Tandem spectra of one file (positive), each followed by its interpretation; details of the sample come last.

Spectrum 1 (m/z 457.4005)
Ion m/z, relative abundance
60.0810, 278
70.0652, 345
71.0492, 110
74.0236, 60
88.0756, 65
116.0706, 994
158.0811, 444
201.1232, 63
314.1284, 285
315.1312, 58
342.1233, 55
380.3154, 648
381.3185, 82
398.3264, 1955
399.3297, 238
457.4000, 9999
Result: Ranked ion formulas (unconfirmed): C26H53N2O4+ (score 0.29, explains 77%). Losses from the precursor: C3H9N to 398.3264. By mass alone: 158.0811 C7H12NO3+, 116.0706 C5H10NO2+, 71.0492 C4H7O+, 70.0652 C4H8N+, 60.0810 C3H10N+. RT = 690 s

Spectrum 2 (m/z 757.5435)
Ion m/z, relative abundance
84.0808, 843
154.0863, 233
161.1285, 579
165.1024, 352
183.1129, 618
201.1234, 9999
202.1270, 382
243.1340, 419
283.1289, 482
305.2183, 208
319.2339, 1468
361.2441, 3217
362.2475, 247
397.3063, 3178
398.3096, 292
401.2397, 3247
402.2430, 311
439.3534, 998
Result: Ranked ion formulas (unconfirmed): C38H73N6O9+ (score 0.41, explains 94%). By mass alone: 161.1285 C7H17N2O2+, 84.0808 C5H10N+. RT = 694 s

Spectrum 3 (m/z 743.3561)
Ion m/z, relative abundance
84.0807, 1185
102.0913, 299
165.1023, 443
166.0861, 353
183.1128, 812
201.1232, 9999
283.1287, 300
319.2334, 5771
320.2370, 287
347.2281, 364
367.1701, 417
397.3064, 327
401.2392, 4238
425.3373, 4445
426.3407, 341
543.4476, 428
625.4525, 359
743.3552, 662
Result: Ranked ion formulas (unconfirmed): C39H55N2O10S+ (score 0.22, explains 91%). By mass alone: 84.0807 C5H10N+. RT = 708 s

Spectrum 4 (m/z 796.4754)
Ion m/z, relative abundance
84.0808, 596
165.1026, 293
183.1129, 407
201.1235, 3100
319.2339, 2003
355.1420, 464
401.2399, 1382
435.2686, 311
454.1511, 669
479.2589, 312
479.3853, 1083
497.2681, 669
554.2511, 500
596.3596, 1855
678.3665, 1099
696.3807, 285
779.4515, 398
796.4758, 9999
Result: By mass alone: 165.1026 C9H13N2O+, 84.0808 C5H10N+. RT = 667 s

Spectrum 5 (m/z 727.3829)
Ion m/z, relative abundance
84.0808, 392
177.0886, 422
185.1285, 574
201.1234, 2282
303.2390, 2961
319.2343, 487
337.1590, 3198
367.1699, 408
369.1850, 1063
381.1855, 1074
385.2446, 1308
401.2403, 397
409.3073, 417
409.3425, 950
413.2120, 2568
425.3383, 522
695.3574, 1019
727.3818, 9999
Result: Losses from the precursor: CH4O to 695.3574. By mass alone: 84.0808 C5H10N+. RT = 704 s

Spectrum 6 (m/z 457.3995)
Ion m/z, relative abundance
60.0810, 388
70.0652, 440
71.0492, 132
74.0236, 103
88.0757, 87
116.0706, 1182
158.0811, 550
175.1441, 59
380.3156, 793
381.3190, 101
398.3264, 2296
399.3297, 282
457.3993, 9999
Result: Ranked ion formulas (unconfirmed): C26H53N2O4+ (score 0.76, explains 89%). Top candidate: [M+H]+ of C26H52N2O4. If C26H53N2O4+: main product ions: 398.3264 C23H44NO4+, 380.3156 C23H42NO3+, 158.0811 C7H12NO3+, 116.0706 C5H10NO2+, 74.0236 C2H4NO2+, 71.0492 C4H7O+, 70.0652 C4H8N+, 60.0810 C3H10N+. Losses from the precursor: C3H9N to 398.3264. RT = 669 s

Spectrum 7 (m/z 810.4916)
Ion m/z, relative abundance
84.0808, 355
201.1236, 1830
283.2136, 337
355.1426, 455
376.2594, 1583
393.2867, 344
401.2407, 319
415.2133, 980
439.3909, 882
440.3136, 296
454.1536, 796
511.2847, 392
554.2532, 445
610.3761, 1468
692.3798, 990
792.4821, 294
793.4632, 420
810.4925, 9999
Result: Losses from the precursor: H2O to 792.4821. By mass alone: 84.0808 C5H10N+. RT = 697 s

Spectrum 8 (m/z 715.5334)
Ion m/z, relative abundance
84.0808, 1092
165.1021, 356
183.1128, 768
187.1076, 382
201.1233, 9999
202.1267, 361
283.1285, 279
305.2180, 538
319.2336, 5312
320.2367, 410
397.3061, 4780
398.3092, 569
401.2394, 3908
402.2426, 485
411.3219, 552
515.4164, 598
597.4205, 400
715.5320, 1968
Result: [M+H]+ of C36H70N6O8; a weak lead is CCCCCCCCCCCCC(=O)N(O)CCCCCNC(=O)CCC(=O)N(O)CCCCCNC(=O)CCC(=O)N(O)CCCCCN or something close to it. Confidence 0.52. RT = 674 s.
Candidates for C36H70N6O8 [M+H]+, with the chance of each: CCCCCCCCCCCCC(=O)N(O)CCCCCNC(=O)CCC(=O)N(O)CCCCCNC(=O)CCC(=O)N(O)CCCCCN (0.31); CC(C)CCCCCCCCCC(=O)N(O)CCCCCNC(=O)CCC(=O)N(O)CCCCCNC(=O)CCC(=O)N(O)CCCCCN (0.29); none of these (0.40)
Peak formulas, by exact mass: 84.0808 = C5H10N+; 183.1128 = C9H15N2O2+; 201.1233 = C9H17N2O3+; 305.2180 = C13H29N4O4+; 319.2336 = C14H31N4O4+; 397.3061 = C22H41N2O4+; 401.2394 = C18H33N4O6+; 411.3219 = C23H43N2O4+; 515.4164 = C27H55N4O5+; 597.4205 = C31H57N4O7+; 715.5320 = C36H71N6O8+ precursor

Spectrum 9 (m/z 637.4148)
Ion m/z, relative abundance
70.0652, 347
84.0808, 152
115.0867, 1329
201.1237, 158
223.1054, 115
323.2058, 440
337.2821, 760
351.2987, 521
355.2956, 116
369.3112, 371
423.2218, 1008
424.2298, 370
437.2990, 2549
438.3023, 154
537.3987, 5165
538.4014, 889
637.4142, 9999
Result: Likely formula C31H58N4O8 ([M+Na]+, ion C31H58N4NaO8+). This ion alone may not settle the call. Confidence 0.76. RT = 707 s.
Peak formulas, by exact mass: 70.0652 = C4H8N+; 115.0867 = C5H11N2O+; 351.2987 = C19H40N2NaO2+; 369.3112 = C21H41N2O3+; 423.2218 = C18H32N4NaO6+; 424.2298 = C20H35NNaO7+; 437.2990 = C22H42N2NaO5+; 537.3987 = C27H54N4NaO5+; 637.4142 = C31H58N4NaO8+ precursor

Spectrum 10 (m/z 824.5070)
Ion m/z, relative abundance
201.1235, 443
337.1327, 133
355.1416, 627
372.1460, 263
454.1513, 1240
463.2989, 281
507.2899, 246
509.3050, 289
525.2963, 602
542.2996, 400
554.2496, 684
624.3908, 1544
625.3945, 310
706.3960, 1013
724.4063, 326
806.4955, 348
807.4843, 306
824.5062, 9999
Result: Losses from the precursor: H2O to 806.4955. RT = 671 s

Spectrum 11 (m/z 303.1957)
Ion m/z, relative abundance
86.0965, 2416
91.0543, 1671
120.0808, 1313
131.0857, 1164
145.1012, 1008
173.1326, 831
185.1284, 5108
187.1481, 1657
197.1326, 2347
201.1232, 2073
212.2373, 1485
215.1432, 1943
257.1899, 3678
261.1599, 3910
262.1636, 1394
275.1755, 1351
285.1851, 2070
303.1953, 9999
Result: Losses from the precursor: H2O to 285.1851, CH2O2 to 257.1899. By mass alone: 173.1326 C13H17+, 145.1012 C11H13+, 131.0857 C10H11+, 91.0543 C7H7+, 86.0965 C5H12N+. RT = 694 s

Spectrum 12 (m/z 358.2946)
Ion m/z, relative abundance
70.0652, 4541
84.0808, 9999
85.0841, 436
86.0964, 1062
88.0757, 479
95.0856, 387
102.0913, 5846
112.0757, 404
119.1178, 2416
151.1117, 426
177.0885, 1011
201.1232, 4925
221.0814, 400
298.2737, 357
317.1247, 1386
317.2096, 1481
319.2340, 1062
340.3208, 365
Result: Tentative composition C20H40NO4+. Confidence 0.59. RT = 666 s.
Peak formulas, by exact mass: 70.0652 = C4H8N+; 84.0808 = C5H10N+; 86.0964 = C5H12N+; 88.0757 = C4H10NO+; 102.0913 = C5H12NO+; 112.0757 = C6H10NO+; 151.1117 = C10H15O+

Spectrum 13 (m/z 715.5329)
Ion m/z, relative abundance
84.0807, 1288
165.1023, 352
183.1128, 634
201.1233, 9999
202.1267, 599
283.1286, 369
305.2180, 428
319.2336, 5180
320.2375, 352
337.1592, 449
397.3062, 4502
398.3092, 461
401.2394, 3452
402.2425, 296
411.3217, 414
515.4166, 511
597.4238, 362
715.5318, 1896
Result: [M+H]+ of C36H70N6O8; a weak lead is CCCCCCCCCCCCC(=O)N(O)CCCCCNC(=O)CCC(=O)N(O)CCCCCNC(=O)CCC(=O)N(O)CCCCCN or something close to it. Confidence 0.52. RT = 695 s.
Candidates for C36H70N6O8 [M+H]+, with the chance of each: CCCCCCCCCCCCC(=O)N(O)CCCCCNC(=O)CCC(=O)N(O)CCCCCNC(=O)CCC(=O)N(O)CCCCCN (0.31); CC(C)CCCCCCCCCC(=O)N(O)CCCCCNC(=O)CCC(=O)N(O)CCCCCNC(=O)CCC(=O)N(O)CCCCCN (0.29); none of these (0.40)
Peak formulas, by exact mass: 84.0807 = C5H10N+; 183.1128 = C9H15N2O2+; 201.1233 = C9H17N2O3+; 305.2180 = C13H29N4O4+; 319.2336 = C14H31N4O4+; 337.1592 = C25H21O+; 397.3062 = C22H41N2O4+; 401.2394 = C18H33N4O6+; 411.3217 = C23H43N2O4+; 515.4166 = C27H55N4O5+; 715.5318 = C36H71N6O8+ precursor

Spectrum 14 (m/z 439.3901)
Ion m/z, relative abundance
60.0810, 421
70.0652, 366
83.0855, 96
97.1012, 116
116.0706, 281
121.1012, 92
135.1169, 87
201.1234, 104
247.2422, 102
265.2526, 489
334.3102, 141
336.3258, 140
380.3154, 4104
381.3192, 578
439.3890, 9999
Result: Ranked ion formulas (unconfirmed): C26H51N2O3+ (score 0.58, explains 87%). Top candidate: [M+H]+ of C26H50N2O3. If C26H51N2O3+: assigned ions: 380.3154 C23H42NO3+, 265.2526 C18H33O+, 116.0706 C5H10NO2+, 70.0652 C4H8N+, 60.0810 C3H10N+. RT = 704 s

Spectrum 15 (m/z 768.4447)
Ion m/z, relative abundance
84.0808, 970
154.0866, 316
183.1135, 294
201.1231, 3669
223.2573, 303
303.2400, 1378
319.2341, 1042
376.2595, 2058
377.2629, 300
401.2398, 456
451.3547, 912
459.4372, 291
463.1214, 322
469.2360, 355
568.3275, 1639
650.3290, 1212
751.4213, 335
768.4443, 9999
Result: By mass alone: 154.0866 C8H12NO2+, 84.0808 C5H10N+. RT = 706 s

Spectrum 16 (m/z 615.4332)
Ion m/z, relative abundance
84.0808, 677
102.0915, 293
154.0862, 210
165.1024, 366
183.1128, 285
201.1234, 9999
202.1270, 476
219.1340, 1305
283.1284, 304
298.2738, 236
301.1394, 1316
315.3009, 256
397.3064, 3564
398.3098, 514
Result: [M+H]+ of C31H58N4O8; a weak lead is CC(C)CCCCCCCCCC(=O)N(O)CCCCCNC(=O)CCC(=O)N(O)CCCCCNC(=O)CCC(=O)O or something close to it. Confidence 0.62. RT = 703 s.
Candidates for C31H58N4O8 [M+H]+, with the chance of each: CC(C)CCCCCCCCCC(=O)N(O)CCCCCNC(=O)CCC(=O)N(O)CCCCCNC(=O)CCC(=O)O (0.16); CCCCCCCCCCCCC(=O)N(O)CCCCCNC(=O)CCC(=O)N(O)CCCCCNC(=O)CCC(=O)O (in silico) (0.04); none of these (0.80)
Peak formulas, by exact mass: 84.0808 = C5H10N+; 201.1234 = C9H17N2O3+; 219.1340 = C9H19N2O4+; 301.1394 = C13H21N2O6+; 397.3064 = C22H41N2O4+

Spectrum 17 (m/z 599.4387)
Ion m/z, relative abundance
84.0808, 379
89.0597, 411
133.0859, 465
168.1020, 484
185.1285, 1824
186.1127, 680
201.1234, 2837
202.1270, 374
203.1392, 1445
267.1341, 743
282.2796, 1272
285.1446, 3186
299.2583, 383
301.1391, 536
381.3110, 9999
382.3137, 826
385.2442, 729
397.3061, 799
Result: Ranked ion formulas (unconfirmed): C31H59N4O7+ (score 0.09, explains 93%). RT = 706 s

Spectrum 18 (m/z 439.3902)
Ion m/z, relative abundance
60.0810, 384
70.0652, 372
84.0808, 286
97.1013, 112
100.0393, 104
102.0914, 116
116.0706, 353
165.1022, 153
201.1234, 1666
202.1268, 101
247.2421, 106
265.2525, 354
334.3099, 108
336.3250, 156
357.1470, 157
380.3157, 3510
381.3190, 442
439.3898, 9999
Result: Ranked ion formulas (unconfirmed): C26H51N2O3+ (score 0.22, explains 87%). By mass alone: 116.0706 C5H10NO2+, 84.0808 C5H10N+, 70.0652 C4H8N+, 60.0810 C3H10N+. RT = 683 s

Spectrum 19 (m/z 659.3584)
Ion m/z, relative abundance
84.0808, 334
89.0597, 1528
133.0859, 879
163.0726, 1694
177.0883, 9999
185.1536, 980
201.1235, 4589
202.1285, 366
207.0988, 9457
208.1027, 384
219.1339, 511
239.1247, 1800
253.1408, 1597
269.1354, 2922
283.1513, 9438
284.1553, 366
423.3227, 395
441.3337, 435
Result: By mass alone: 133.0859 C6H13O3+, 89.0597 C4H9O2+. RT = 696 s

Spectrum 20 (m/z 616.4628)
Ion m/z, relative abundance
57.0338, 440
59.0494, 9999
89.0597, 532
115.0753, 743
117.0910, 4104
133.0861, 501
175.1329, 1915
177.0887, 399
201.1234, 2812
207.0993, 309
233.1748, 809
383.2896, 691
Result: Likely PPG (10), CC(O)COC(C)COC(C)COC(C)COC(C)COC(C)COC(C)COC(C)COC(C)COC(C)CO (C30H62O11, [M+NH4]+). Confidence 0.79. RT = 659 s.
Candidates for C30H62O11 [M+NH4]+, with the chance of each: PPG (10), CC(O)COC(C)COC(C)COC(C)COC(C)COC(C)COC(C)COC(C)COC(C)COC(C)CO (0.79); CC(O)COC(C)COC(C)COC(C)COC(C)COCC(C)OCC(C)OCC(C)OCC(C)OCC(C)O (0.06); none of these (0.15)
Peak formulas, by exact mass: 57.0338 = C3H5O+; 59.0494 = C3H7O+; 89.0597 = C4H9O2+ (piece *COC(C)CO); 115.0753 = C6H11O2+; 117.0910 = C6H13O2+; 133.0861 = C6H13O3+; 175.1329 = C9H19O3+; 233.1748 = C12H25O4+

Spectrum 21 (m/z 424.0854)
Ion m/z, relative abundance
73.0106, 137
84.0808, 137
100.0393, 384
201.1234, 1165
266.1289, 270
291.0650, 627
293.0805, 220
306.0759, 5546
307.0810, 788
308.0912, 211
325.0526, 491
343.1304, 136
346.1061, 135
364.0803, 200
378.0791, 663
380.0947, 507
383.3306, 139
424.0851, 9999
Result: Likely iron adduct ion: FeC15H28O8S+. Confidence 0.55. RT = 707 s

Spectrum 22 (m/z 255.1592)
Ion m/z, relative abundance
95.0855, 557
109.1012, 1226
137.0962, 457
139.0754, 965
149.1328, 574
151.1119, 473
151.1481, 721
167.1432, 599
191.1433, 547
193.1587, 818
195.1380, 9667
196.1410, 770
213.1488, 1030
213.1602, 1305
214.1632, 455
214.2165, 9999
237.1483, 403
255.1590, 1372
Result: Likely formula C14H22O4 ([M+H]+, ion C14H23O4+). A better scan would help confirm this. Confidence 0.82. RT = 661 s.
Peak formulas, by exact mass: 95.0855 = C7H11+; 109.1012 = C8H13+; 137.0962 = C9H13O+; 139.0754 = C8H11O2+; 149.1328 = C11H17+; 151.1119 = C10H15O+; 151.1481 = C11H19+; 167.1432 = C11H19O+ (loss of C3H4O3); 191.1433 = C13H19O+ (loss of CH2O2 + H2O); 193.1587 = C13H21O+ (loss of CH2O3); 195.1380 = C12H19O2+ (loss of C2H4O2); 213.1488 = C12H21O3+ (loss of C2H2O); 237.1483 = C14H21O3+ (loss of H2O); 255.1590 = C14H23O4+ precursor

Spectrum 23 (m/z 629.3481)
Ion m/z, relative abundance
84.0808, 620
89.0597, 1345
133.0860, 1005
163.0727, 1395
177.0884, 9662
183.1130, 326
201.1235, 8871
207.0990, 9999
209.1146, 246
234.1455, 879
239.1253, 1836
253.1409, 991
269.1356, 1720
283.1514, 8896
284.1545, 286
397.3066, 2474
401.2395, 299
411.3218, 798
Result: By mass alone: 133.0860 C6H13O3+, 89.0597 C4H9O2+, 84.0808 C5H10N+. RT = 682 s

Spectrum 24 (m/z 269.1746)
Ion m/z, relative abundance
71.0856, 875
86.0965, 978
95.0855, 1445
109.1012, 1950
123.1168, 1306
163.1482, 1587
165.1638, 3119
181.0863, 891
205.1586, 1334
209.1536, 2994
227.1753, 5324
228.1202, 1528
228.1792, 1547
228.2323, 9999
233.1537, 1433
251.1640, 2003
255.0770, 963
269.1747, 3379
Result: Ion formula C15H25O4+; adduct and structure open. RT = 688 s

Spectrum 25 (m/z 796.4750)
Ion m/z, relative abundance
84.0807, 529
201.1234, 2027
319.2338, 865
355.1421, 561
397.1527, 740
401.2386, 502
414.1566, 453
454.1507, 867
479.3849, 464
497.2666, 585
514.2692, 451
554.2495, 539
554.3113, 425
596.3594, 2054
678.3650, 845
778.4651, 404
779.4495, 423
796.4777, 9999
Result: Losses from the precursor: NH3 to 779.4495, H2O to 778.4651. By mass alone: 84.0807 C5H10N+. RT = 688 s

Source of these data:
Sample origin: Micromonospora chokoriensis
Acquired on: Q Exactive
Preparation in this study: Bligh and Dyer liquid-liquid extraction of agar-grown cultures; dried lower layer reconstituted in methanol; LC-MS/MS on Q Exactive.
Method: Q Exactive
Extract: Bligh and Dyer extraction, lower layer, methanol reconstituted
Medium: A1 agar
Project: Micromonospora DesFerrioxamines
Accession: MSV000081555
